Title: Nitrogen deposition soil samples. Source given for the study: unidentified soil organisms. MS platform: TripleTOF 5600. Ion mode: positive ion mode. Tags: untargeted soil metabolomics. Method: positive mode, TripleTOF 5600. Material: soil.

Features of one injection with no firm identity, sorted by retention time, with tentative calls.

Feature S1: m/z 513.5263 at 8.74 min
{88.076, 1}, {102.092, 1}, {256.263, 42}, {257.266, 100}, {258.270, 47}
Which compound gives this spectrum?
Best ion formula, uncertain: C32H67N2O2+. The selected precursor is its M+2 isotope peak.

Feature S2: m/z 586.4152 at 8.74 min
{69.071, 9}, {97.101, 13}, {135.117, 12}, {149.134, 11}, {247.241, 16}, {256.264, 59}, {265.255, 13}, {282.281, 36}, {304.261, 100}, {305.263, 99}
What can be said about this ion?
Best ion formula, uncertain: C28H60NO11+. This spectrum alone may not be enough to confirm it.
Peak assignments: 97.101: C7H13+ | 135.117: C10H15+ | 247.241: C18H31+ | 256.264: C16H34NO+ | 282.281: C18H36NO+

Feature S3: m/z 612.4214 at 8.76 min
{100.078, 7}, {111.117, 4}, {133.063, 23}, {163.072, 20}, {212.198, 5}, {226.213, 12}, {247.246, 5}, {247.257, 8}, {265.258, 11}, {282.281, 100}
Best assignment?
Formula candidates: C32H58N3O8+, score 0.08.

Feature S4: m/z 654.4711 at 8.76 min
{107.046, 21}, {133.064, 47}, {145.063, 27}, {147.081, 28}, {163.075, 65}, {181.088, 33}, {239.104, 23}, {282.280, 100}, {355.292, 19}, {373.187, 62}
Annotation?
No annotation.

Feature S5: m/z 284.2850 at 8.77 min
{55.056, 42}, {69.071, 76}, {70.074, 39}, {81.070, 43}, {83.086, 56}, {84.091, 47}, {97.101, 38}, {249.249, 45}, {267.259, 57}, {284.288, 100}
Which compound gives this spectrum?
Mass differences fit NH3 to 267.259, H2O + NH3 to 249.249. Fragments with one fitting formula: 83.086 C6H11+, 81.070 C6H9+, 69.071 C5H9+.

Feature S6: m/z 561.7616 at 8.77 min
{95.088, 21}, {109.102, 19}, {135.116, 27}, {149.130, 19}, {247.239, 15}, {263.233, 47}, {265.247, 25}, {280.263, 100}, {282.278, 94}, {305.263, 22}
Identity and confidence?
Fragments with one fitting formula: 109.102 C8H13+.

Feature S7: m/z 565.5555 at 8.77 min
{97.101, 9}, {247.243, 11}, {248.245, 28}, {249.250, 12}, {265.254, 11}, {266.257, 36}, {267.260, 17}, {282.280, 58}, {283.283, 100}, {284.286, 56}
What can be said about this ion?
The ion at 283.283 would be the monomer if this is a proton-bound dimer. Fragments with one fitting formula: 97.101 C7H13+.

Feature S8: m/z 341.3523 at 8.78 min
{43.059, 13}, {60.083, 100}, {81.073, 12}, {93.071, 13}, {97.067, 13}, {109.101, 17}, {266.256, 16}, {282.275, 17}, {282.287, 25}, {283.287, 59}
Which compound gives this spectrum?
Composition C21H45N2O+; not identified further. This scan alone may not settle the call. Much of the strong signal is not assigned to this ion.

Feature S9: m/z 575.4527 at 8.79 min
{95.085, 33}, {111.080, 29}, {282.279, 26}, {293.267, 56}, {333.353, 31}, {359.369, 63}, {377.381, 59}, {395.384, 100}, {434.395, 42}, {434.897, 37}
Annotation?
Likely formula C32H62O8 ([M+H]+, ion C32H63O8+). Much of the strong signal is not assigned to this ion.

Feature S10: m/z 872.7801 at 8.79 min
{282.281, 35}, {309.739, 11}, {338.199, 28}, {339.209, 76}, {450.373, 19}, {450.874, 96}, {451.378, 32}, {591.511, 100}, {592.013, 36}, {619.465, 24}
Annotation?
Best ion formula, uncertain: C56H103O6+. The selected precursor is its M+1 isotope peak.

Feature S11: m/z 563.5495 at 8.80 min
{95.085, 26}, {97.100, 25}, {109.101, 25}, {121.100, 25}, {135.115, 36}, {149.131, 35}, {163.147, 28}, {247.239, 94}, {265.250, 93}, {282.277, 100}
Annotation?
Composition C36H71N2O2+; not identified further. Likely class: Fatty Acyls.
Peak assignments: 95.085: C7H11+ | 97.100: C7H13+ | 109.101: C8H13+ | 121.100: C9H13+ | 163.147: C12H19+ | 247.239: C13H31N2O2+

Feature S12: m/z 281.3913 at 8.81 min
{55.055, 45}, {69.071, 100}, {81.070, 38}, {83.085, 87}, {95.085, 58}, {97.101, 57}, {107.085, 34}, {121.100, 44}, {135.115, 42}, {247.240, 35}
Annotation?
Fragments with one fitting formula: 81.070 C6H9+, 69.071 C5H9+, 55.055 C4H7+.

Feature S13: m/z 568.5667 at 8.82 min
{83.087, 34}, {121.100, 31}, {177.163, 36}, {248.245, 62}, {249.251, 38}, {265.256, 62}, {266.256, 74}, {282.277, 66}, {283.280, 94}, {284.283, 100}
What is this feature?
Fragments with one fitting formula: 83.087 C6H11+.

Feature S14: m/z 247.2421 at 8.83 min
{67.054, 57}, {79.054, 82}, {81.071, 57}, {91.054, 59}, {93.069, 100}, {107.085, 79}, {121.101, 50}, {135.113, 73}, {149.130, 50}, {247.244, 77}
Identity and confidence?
Formula candidates: C18H31+, score 0.77. Under C18H31+: fragments: 121.101 C9H13+, 107.085 C8H11+, 93.069 C7H9+, 91.054 C7H7+, 81.071 C6H9+, 79.054 C6H7+, 67.054 C5H7+.

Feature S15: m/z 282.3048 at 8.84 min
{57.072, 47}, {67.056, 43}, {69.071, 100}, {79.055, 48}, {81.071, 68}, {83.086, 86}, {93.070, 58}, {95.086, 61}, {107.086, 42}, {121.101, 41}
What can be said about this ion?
Fragments with one fitting formula: 81.071 C6H9+, 79.055 C6H7+, 69.071 C5H9+.

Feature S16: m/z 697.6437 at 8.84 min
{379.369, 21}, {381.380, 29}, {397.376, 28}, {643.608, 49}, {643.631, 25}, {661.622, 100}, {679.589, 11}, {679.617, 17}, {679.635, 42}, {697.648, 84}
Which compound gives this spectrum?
Likely formula C42H84N2O5 ([M+H]+, ion C42H85N2O5+). This scan alone may not settle the call.
Peak assignments: 379.369: C24H47N2O+ | 397.376: C24H49N2O2+ | 643.631: C39H83N2O4+ (loss of C3H2O) | 661.622: C42H81N2O3+ (loss of 2 H2O) | 679.635: C42H83N2O4+ (loss of H2O) | 697.648: C42H85N2O5+ (precursor)

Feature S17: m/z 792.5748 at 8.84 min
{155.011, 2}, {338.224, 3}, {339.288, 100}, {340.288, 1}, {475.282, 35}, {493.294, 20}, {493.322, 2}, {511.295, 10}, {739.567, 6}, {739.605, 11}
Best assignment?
Best ion formula, uncertain: C42H83NO10P+.
Peak assignments: 339.288: C21H39O3+ | 475.282: C24H44O7P+ | 493.294: C24H46O8P+

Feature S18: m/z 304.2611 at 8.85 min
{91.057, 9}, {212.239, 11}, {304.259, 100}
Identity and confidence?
Composition C18H35NNaO+; not identified further. Another ion of the same compound would help confirm this.

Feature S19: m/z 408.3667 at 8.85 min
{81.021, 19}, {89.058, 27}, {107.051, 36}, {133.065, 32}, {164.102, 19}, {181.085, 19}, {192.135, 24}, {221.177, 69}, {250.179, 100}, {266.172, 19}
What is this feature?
Best ion formula, uncertain: C22H50NO5+. This scan alone may not settle the call.

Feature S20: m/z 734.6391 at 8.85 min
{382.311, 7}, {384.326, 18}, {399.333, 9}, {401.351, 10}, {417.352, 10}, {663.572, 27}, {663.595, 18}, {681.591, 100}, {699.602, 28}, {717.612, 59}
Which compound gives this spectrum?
Best ion formula, uncertain: C44H84N3O5+. Another ion of the same compound would help confirm this.
Peak assignments: 382.311: C26H40NO+ | 384.326: C26H42NO+ | 401.351: C26H45N2O+ | 663.572: C40H75N2O5+ (loss of C4H9N) | 663.595: C42H79O5+ (loss of C2H5N3) | 681.591: C44H77N2O3+ (loss of 2 H2O + NH3) | 699.602: C44H79N2O4+ (loss of H2O + NH3) | 717.612: C44H81N2O5+ (loss of NH3)

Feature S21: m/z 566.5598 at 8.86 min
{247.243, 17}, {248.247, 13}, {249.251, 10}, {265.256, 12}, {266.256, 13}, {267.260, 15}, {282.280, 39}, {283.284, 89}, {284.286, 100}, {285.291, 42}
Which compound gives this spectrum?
Not annotated.

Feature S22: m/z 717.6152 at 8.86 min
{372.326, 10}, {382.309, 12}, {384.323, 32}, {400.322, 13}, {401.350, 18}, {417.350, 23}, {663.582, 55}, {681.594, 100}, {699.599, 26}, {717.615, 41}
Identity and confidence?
Likely formula C44H80N2O5 ([M+H]+, ion C44H81N2O5+).
Peak assignments: 372.326: C25H42NO+ | 382.309: C26H40NO+ | 400.322: C26H42NO2+ | 417.350: C26H45N2O2+ | 663.582: C44H75N2O2+ (loss of 3 H2O) | 681.594: C44H77N2O3+ (loss of 2 H2O) | 699.599: C44H79N2O4+ (loss of H2O) | 717.615: C44H81N2O5+ (precursor)

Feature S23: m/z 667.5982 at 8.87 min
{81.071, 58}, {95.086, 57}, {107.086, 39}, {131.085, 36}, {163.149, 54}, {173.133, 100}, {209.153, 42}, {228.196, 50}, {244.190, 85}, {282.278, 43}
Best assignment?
Formula candidates: C40H79N2O5+, score 0.51. Under C40H79N2O5+: peaks explained: 282.278 C18H36NO+, 244.190 C13H26NO3+, 228.196 C13H26NO2+, 209.153 C13H21O2+, 173.133 C13H17+, 163.149 C12H19+, 131.085 C10H11+, 107.086 C8H11+, 95.086 C7H11+, 81.071 C6H9+.

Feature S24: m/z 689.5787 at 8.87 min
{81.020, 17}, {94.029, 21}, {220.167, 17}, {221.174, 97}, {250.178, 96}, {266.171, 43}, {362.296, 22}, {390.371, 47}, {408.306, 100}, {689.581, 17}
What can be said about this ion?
Not annotated.

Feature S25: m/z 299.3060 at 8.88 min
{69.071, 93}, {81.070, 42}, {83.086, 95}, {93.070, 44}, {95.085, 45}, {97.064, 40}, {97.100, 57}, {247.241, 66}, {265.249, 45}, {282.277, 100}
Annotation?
Likely formula C18H38N2O ([M+H]+, ion C18H39N2O+). Likely class: Fatty Acyls.
Peak assignments: 69.071: C5H9+ | 81.070: C6H9+ | 83.086: C6H11+ | 93.070: C7H9+ | 95.085: C7H11+ | 97.064: C6H9O+ | 97.100: C7H13+

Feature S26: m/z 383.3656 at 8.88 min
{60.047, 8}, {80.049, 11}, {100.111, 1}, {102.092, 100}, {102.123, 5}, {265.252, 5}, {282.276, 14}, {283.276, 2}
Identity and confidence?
Fragments with one fitting formula: 102.092 C5H12NO+. Formula candidates: C23H47N2O2+, score 0.22.

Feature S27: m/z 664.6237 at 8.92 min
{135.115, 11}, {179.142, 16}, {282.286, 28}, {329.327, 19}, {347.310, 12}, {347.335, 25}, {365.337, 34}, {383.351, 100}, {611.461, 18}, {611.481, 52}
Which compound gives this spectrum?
Best ion formula, uncertain: C42H82NO4+.

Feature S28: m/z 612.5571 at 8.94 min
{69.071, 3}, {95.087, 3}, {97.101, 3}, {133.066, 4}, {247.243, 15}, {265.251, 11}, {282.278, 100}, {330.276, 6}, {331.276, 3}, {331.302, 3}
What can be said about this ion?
Best ion formula, uncertain: C37H74NO5+. This scan alone may not settle the call.
Peak assignments: 133.066: C9H9O+ | 247.243: C18H31+ | 265.251: C18H33O+ | 282.278: C18H36NO+

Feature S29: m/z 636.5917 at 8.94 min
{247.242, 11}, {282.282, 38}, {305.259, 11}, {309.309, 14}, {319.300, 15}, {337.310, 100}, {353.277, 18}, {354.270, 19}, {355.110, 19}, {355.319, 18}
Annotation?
Best ion formula, uncertain: C40H78NO4+. This scan alone may not settle the call.
Candidates for C40H74O4 [M+NH4]+, with the chance of each: 2-[(Z)-octadec-9-enoyl]oxybutyl (Z)-octadec-9-enoate, CCCCCCCCC=CCCCCCCCC(=O)OCC(CC)OC(=O)CCCCCCCC=CCCCCCCCC (0.06) | 4-[(Z)-octadec-9-enoyl]oxybutyl (Z)-octadec-9-enoate, CCCCCCCCC=CCCCCCCCC(=O)OCCCCOC(=O)CCCCCCCC=CCCCCCCCC (0.04) | something else (0.90)
Peak assignments: 247.242: C18H31+ | 319.300: C22H39O+ | 337.310: C22H41O2+ | 355.319: C22H43O3+

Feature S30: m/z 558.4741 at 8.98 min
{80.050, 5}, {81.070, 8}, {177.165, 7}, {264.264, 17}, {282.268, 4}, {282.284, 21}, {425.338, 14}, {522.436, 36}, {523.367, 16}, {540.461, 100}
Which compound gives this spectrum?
Mass differences fit H2O to 540.461. Fragments with one fitting formula: 81.070 C6H9+.

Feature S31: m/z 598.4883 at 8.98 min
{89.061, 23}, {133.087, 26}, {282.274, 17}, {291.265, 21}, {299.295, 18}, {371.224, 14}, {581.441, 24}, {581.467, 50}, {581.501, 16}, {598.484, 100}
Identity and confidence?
Best ion formula, uncertain: C31H68NO9+.

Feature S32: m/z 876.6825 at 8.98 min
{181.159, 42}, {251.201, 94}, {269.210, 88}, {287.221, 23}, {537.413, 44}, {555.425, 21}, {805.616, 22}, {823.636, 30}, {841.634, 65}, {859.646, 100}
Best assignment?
Best ion formula, uncertain: C48H94NO12+.
Peak assignments: 181.159: C12H21O+ | 251.201: C16H27O2+ | 269.210: C16H29O3+ | 287.221: C16H31O4+ | 555.425: C32H59O7+ | 805.616: C48H85O9+ (loss of H9NO3) | 841.634: C48H89O11+ (loss of H2O + NH3) | 859.646: C48H91O12+ (loss of NH3)

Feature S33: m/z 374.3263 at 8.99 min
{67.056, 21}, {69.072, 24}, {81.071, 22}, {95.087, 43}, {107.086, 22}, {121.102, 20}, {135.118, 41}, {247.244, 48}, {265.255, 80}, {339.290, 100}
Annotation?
Composition C21H44NO4+; not identified further. This scan alone may not settle the call.
Peak assignments: 81.071: C6H9+ | 107.086: C8H11+ | 121.102: C9H13+ | 135.118: C10H15+ | 247.244: C18H31+ | 339.290: C21H39O3+ (loss of H2O + NH3)

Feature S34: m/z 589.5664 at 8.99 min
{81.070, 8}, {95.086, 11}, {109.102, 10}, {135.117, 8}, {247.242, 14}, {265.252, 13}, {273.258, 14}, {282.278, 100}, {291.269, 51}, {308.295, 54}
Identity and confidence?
Likely formula C38H72N2O2 ([M+H]+, ion C38H73N2O2+).
Peak assignments: 81.070: C6H9+ | 95.086: C7H11+ | 109.102: C8H13+ | 135.117: C10H15+ | 247.242: C18H31+ | 265.252: C18H33O+ | 273.258: C20H33+ | 282.278: C18H36NO+ | 291.269: C20H35O+ | 308.295: C20H38NO+
